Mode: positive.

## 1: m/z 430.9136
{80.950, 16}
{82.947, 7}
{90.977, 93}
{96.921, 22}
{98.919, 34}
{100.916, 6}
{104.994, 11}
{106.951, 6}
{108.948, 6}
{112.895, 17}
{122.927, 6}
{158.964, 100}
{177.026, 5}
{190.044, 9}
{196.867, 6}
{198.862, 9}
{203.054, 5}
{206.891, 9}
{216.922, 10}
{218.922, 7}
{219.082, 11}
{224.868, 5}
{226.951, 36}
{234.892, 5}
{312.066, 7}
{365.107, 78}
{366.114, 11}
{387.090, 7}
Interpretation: Reads as inorganic or metal-containing ion. Retention 0.2 min.

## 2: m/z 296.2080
{159.091, 5} "C10H11N2+"
{160.097, 5}
{162.118, 6}
{163.088, 6} "C9H11N2O+"
{175.123, 5} "C11H15N2+"
{189.140, 5} "C12H17N2+"
{201.139, 22} "C13H17N2+ (CH9N3O2 lost)"
{217.133, 5} "C13H17N2O+ (CH9N3O lost)"
{219.149, 52} "C13H19N2O+ (CH7N3O lost)"
{220.155, 8}
{237.159, 100}
{238.163, 12}
{244.148, 9}
{261.171, 11} "C14H21N4O+ (H2O + NH3 lost)"
{262.155, 20}
{279.184, 8}
{296.208, 32} "precursor"
Interpretation: Best ion formula, uncertain: C14H26N5O2+. Retention 3.1 min.

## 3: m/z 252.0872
{74.024, 9} "C2H4NO2+"
{88.039, 25} "C3H6NO2+"
{91.054, 100} "C7H7+ benzyl/tropylium"
{92.054, 5}
{105.069, 6}
{116.036, 9}
{134.046, 13} "C4H8NO4+ (piece *NC(CC(=O)O)C(=O)O)"
{145.067, 10}
{147.044, 17} "C9H7O2+"
{178.084, 7}
{191.069, 23}
{192.072, 10}
Interpretation: [M+H]+ of C12H13NO5, probably Phenylacetylaspartic acid, O=C(O)CC(NC(=O)Cc1ccccc1)C(=O)O. Likely class: Carboxylic acids and derivatives. Retention 3.2 min.
Ranked candidates for C12H13NO5 [M+H]+: Phenylacetylaspartic acid, O=C(O)CC(NC(=O)Cc1ccccc1)C(=O)O (76%); something else (24%)

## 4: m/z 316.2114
{81.070, 9} "C6H9+"
{84.960, 5}
{102.092, 100} "C5H12NO+"
{115.040, 13}
{123.116, 36} "C9H15+"
{124.120, 5}
{127.040, 4} "C6H7O3+"
{128.106, 16}
{181.017, 5}
{184.168, 4}
{237.027, 4}
{316.212, 26} "precursor"
Interpretation: Ion C16H30NO5+, likely [M+H]+ of C16H29NO5; structure open. This scan alone may not settle the call. Retention 3.3 min.
Ranked candidates for C16H29NO5 [M+H]+: COC(=O)CCC(=O)OCCN1C(C)(C)CC(O)CC1(C)C (46%); C=C(CC(=O)OC)OOCCN1C(C)(C)CC(O)CC1(C)C (4%); something else (50%)

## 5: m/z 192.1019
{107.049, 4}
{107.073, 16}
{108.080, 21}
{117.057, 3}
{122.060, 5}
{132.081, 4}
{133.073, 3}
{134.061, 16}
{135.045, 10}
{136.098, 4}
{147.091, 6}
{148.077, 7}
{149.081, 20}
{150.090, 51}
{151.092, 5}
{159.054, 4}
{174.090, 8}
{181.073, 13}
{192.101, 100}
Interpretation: The ion is C11H14NO2+. This scan alone may not settle the call. Retention 3.4 min.

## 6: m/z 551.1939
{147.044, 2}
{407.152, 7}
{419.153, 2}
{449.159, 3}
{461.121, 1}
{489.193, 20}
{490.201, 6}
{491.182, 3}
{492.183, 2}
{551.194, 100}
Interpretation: Ion C21H36NaO15+, likely [M+Na]+ of C21H36O15; structure open. Retention 3.4 min.

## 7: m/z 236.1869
{121.077, 5}
{135.091, 17} "C8H11N2+"
{136.099, 11} "C8H12N2+•"
{147.090, 4}
{153.102, 5}
{162.116, 5}
{177.139, 100} "C11H17N2+ (CH5N3 lost)"
{178.141, 9}
{236.187, 4} "precursor"
Interpretation: Best ion formula, uncertain: C12H22N5+. This spectrum alone may not be enough to confirm it. Retention 3.5 min.

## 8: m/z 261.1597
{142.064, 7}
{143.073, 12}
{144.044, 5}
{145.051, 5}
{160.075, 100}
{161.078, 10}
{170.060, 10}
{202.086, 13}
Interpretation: Precursor loses C3H9N to 202.086. Retention 3.6 min.

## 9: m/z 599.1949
{339.075, 2}
{357.087, 1}
{405.157, 1}
{455.153, 6} "C19H28NaO11+"
{456.153, 1}
{461.127, 2} "C17H26NaO13+"
{467.153, 2} "C20H28NaO11+"
{471.114, 2} "C20H23O13+"
{497.166, 2} "C23H29O12+"
{537.194, 18} "C24H34NaO12+ (CH2O3 lost)"
{538.198, 6}
{539.177, 5} "C25H31O13+ (H5NaO2 lost)"
{540.178, 1}
{581.181, 2}
{599.195, 100} "precursor"
Interpretation: Tentatively CC(O)(CC(=O)O)CC(=O)OCC1OC(OCCc2ccc(O)cc2)C(OC2OCC(O)(CO)C2O)C(O)C1O or a related isomer (C25H36O15, [M+Na]+). Retention 3.7 min.
Ranked candidates for C25H36O15 [M+Na]+: CC(O)(CC(=O)O)CC(=O)OCC1OC(OCCc2ccc(O)cc2)C(OC2OCC(O)(CO)C2O)C(O)C1O (21%); something else (79%)

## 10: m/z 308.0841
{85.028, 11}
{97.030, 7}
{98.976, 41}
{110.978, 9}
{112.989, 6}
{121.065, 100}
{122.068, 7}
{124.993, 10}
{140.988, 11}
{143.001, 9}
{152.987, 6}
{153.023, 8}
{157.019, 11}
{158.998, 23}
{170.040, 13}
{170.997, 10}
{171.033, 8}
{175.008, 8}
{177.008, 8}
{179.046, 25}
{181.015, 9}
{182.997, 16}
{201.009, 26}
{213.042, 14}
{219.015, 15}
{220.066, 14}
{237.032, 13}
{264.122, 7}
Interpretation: Likely calcium adduct ion: CaC10H22NO5S+. Retention 3.7 min.

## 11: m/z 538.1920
{97.029, 100} "C5H5O2+"
{98.032, 6}
{106.029, 10} "C6H4NO+"
{124.039, 12} "C6H6NO2+"
{220.061, 55} "C11H10NO4+"
{221.064, 6}
{238.071, 9} "C11H12NO5+"
{254.066, 13} "C11H12NO6+"
{400.123, 20} "C17H22NO10+"
{401.125, 4}
Interpretation: Tentatively O=C(OCC1(O)COC(OC2C(Oc3ccc(CCO)cc3)OC(CO)C(O)C2O)C1O)c1cccnc1 or a related isomer (C25H31NO12, [M+H]+). Likely class: Organooxygen compounds. Retention 3.8 min.
Ranked candidates for C25H31NO12 [M+H]+: O=C(OCC1(O)COC(OC2C(Oc3ccc(CCO)cc3)OC(CO)C(O)C2O)C1O)c1cccnc1 (56%); O=C(OCC1(O)COC(OC2C(Oc3ccc(CCO)cc3)OC(CO)C(O)C2O)C1O)c1ccccn1 (8%); something else (36%)

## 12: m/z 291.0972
{118.065, 13} "C8H8N+"
{130.065, 90} "C9H8N+"
{131.068, 5}
{132.082, 30}
{142.066, 16} "C10H8N+"
{143.076, 4}
{144.045, 5} "C9H6NO+"
{144.082, 9} "C10H10N+"
{146.060, 20} "C9H8NO+"
{156.078, 8}
{157.076, 6} "C10H9N2+"
{158.079, 10}
{159.092, 100} "C10H11N2+"
{160.094, 8}
{167.065, 7}
{169.075, 4} "C11H9N2+"
{170.060, 63} "C11H8NO+"
{171.065, 7}
{183.093, 7} "C12H11N2+"
{184.077, 15} "C12H10NO+"
{185.070, 80} "C11H9N2O+"
{188.071, 33} "C11H10NO2+"
{199.087, 7} "C12H11N2O+ (C2H4O4 lost)"
{200.072, 4}
{210.052, 5}
{227.081, 26} "C13H11N2O2+ (CH2O2 + H2O lost)"
{228.083, 7}
{245.089, 7}
Interpretation: Tentatively Malonyltryptophan, O=C(O)CC(=O)NC(Cc1c[nH]c2ccccc12)C(=O)O (C14H14N2O5, [M+H]+). Likely class: Carboxylic acids and derivatives. Retention 3.8 min.
Ranked candidates for C14H14N2O5 [M+H]+: Malonyltryptophan, O=C(O)CC(=O)NC(Cc1c[nH]c2ccccc12)C(=O)O (66%); something else (34%)

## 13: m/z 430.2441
{81.069, 5}
{99.044, 7} "C5H7O2+"
{102.093, 9}
{115.040, 10} "C5H7O3+ (piece *C(=O)CCC(=O)OC)"
{123.117, 20} "C9H15+"
{159.065, 41} "C7H11O4+ (piece *CCOC(=O)CCC(=O)OC)"
{216.123, 100} "C10H18NO4+"
{217.126, 10}
{242.141, 10}
{298.200, 4}
{430.244, 11} "precursor"
Interpretation: [M+H]+ of C21H35NO8, probably COC(=O)CCC(=O)OCCN1C(C)(C)CC(OC(=O)CCC(=O)OC)CC1(C)C. Likely class: Carboxylic acids and derivatives. Retention 4.1 min.
Ranked candidates for C21H35NO8 [M+H]+: COC(=O)CCC(=O)OCCN1C(C)(C)CC(OC(=O)CCC(=O)OC)CC1(C)C (78%); something else (22%)

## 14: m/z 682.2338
{97.029, 96} "C5H5O2+"
{106.029, 8} "C6H4NO+"
{124.039, 15} "C6H6NO2+"
{127.039, 12} "C6H7O3+"
{145.050, 5} "C6H9O4+"
{220.060, 100} "C11H10NO4+"
{221.062, 12}
{238.071, 48} "C11H12NO5+"
{239.075, 6}
{254.066, 13} "C11H12NO6+"
{256.081, 7} "C11H14NO6+"
{280.080, 6}
{382.113, 10} "C17H20NO9+"
{400.125, 21} "C17H22NO10+"
{482.168, 13}
{526.150, 6}
{544.166, 71} "C23H30NO14+"
{545.170, 18}
{682.235, 4} "precursor"
Interpretation: Ion C31H40NO16+, likely [M+H]+ of C31H39NO16; structure open. Retention 4.1 min.

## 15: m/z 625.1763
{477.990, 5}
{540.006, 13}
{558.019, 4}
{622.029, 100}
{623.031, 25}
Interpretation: The ion is C28H33O16+. Much of the strong signal is not assigned to this ion. Retention 4.2 min.

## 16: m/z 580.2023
{97.029, 100} "C5H5O2+"
{106.029, 6} "C6H4NO+"
{124.039, 13} "C6H6NO2+"
{187.060, 8} "C8H11O5+"
{189.075, 4} "C8H13O5+"
{220.061, 67} "C11H10NO4+"
{221.065, 8}
{238.073, 22}
{254.065, 21} "C11H12NO6+"
{280.081, 5}
{346.092, 5} "C17H16NO7+"
{400.122, 6}
{424.126, 5}
{442.134, 60} "C19H24NO11+"
{443.137, 15}
Interpretation: Ion C27H34NO13+, likely [M+H]+ of C27H33NO13; structure open. Retention 4.3 min.

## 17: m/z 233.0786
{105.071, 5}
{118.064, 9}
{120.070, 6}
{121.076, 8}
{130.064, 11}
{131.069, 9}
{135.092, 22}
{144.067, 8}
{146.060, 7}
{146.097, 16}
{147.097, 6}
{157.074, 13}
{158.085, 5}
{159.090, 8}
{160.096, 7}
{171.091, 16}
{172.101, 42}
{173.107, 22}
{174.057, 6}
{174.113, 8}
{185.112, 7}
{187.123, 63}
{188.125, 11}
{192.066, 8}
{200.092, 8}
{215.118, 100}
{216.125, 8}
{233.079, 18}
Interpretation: The ion is C11H14NaO4+. Another ion of the same compound would help confirm this. Much of the strong signal is not assigned to this ion. Retention 4.4 min.

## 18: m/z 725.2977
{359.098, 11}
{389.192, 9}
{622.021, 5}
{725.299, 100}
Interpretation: Best ion formula, uncertain: C33H50NaO16+. This scan alone may not settle the call. Retention 4.5 min.

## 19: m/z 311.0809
{92.050, 16} "C6H6N+ (piece *c1ccc(N)cc1)"
{108.045, 38} "C6H6NO+"
{154.061, 9} "C6H8N3O2+ (piece *Nc1cc(OC)nc(OC)n1)"
{155.068, 7}
{156.011, 39} "C6H6NO2S+ (piece *S(=O)(=O)c1ccc(N)cc1)"
{156.077, 100} "C6H10N3O2+ (piece *Nc1cc(OC)nc(OC)n1)"
{157.079, 7}
{173.058, 9}
{218.023, 9} "C6H8N3O4S+ (piece *S(=O)(=O)Nc1cc(OC)nc(OC)n1)"
{230.080, 5}
{245.103, 12} "C12H13N4O2+ (H2O2S lost)"
{311.081, 18} "precursor"
Interpretation: [M+H]+ of C12H14N4O4S, probably Sulfadimethoxine, COc1cc(NS(=O)(=O)c2ccc(N)cc2)nc(OC)n1. Likely class: Benzene and substituted derivatives. Retention 4.5 min.
Ranked candidates for C12H14N4O4S [M+H]+: Sulfadimethoxine, COc1cc(NS(=O)(=O)c2ccc(N)cc2)nc(OC)n1 (79%); sulphamoprine, COc1cc(OC)nc(NS(=O)(=O)c2ccc(N)cc2)n1 (9%); Sulfadoxine, COc1ncnc(NS(=O)(=O)c2ccc(N)cc2)c1OC (5%); something else (7%)

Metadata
Source given for the study: food metagenome
MS platform: maXis
Preparation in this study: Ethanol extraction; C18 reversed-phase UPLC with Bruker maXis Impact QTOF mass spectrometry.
Sample: method: C18 RP-UPLC, Bruker maXis Impact QTOF; extract: ethanol; material: food
Title: ONR - Human Diet - QTOF
